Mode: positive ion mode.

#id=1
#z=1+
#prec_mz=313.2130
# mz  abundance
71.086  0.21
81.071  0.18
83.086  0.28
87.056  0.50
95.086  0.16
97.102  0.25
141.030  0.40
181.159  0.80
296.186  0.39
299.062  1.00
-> Precursor loses NH3 to 296.186. By mass alone: 141.030 C5H5N2O3+, 97.102 C7H13+, 95.086 C7H11+, 87.056 C3H7N2O+, 83.086 C6H11+. No confident formula. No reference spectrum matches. Retention time: 859 s.

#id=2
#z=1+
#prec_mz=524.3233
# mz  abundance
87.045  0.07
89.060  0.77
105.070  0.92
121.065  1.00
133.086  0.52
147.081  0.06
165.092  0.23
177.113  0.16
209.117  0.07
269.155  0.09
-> Tentative composition C28H46NO8+. Retention time: 860 s.
Peak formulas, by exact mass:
- 87.045 C4H7O2+
- 105.070 C8H9+
- 121.065 C8H9O+
- 147.081 C10H11O+
- 165.092 C10H13O2+
- 209.117 C12H17O3+
- 269.155 C18H21O2+

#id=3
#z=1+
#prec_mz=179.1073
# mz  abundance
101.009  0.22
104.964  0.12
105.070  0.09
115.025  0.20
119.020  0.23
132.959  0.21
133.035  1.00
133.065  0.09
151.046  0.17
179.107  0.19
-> Tentative composition C11H15O2+. Some main peaks are unassigned, so the spectrum may be mixed. Retention time: 863 s.

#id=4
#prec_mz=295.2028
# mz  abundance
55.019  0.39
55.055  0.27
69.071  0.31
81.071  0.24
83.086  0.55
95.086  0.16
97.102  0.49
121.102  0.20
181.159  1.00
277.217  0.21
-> Tentative composition C16H27N2O3+. Another ion of the same compound would help confirm this. Retention time: 867 s.
Peak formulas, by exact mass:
- 55.019 C3H3O+
- 55.055 C4H7+
- 69.071 C5H9+
- 81.071 C6H9+
- 83.086 C6H11+
- 95.086 C7H11+
- 97.102 C7H13+
- 121.102 C9H13+
- 181.159 C12H21O+

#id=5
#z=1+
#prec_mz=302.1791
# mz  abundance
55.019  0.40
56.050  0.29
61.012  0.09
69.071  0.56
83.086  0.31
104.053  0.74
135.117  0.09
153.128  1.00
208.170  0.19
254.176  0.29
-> A weak lead: FA 10:1 amide of methionine, C15H27NO3S, [M+H]+. Retention time: 860 s.
Peak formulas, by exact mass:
- 55.019 C3H3O+
- 56.050 C3H6N+
- 61.012 C2H5S+
- 69.071 C5H9+
- 83.086 C6H11+
- 104.053 C4H10NS+
- 135.117 C10H15+
- 153.128 C10H17O+
- 208.170 C13H22NO+
- 254.176 C14H24NO3+

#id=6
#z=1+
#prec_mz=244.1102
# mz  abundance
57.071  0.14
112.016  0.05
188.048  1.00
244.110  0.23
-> Precursor loses C4H8 to 188.048. Ranked ion formulas (unconfirmed): C11H19NO3P+ (62% of fragment height). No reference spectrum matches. Retention time: 861 s.

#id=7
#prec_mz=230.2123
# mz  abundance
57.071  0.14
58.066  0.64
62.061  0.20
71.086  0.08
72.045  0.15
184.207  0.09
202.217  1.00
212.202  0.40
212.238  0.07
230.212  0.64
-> C13H28NO2+; most likely C13H27NO2 as [M+H]+. No structure assigned. Retention time: 863 s.
Peak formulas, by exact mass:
- 57.071 C4H9+
- 58.066 C3H8N+
- 62.061 C2H8NO+
- 71.086 C5H11+
- 72.045 C3H6NO+
- 184.207 C12H26N+
- 202.217 C12H28NO+
- 212.202 C13H26NO+
- 230.212 precursor

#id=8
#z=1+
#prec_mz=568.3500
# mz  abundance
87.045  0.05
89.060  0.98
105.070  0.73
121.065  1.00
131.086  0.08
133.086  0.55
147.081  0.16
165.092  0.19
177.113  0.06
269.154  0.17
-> C30H50NO9+; most likely C30H46O9 as [M+NH4]+. No structure assigned. Retention time: 862 s.
Peak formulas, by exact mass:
- 87.045 C4H7O2+
- 89.060 C4H9O2+
- 105.070 C8H9+
- 121.065 C8H9O+
- 131.086 C10H11+
- 133.086 C6H13O3+
- 147.081 C10H11O+
- 165.092 C10H13O2+
- 177.113 C8H17O4+
- 269.154 C18H21O2+
Possible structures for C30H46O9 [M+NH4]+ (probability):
- CC(c1ccccc1)c1ccc(OCCOCCOCCOCCOCCOCCOCCOCCO)cc1 (in silico) (0.10)
- other (0.90)

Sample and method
Source: Pseudomonas fluorescens
Instrument: Q Exactive
Study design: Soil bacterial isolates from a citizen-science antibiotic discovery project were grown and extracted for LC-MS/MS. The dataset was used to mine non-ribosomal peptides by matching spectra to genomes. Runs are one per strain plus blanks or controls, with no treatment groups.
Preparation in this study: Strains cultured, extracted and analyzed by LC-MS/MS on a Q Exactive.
Strain: FW300-N2E3
Title: Tiny Earth JGI strains Batch 1
Accession: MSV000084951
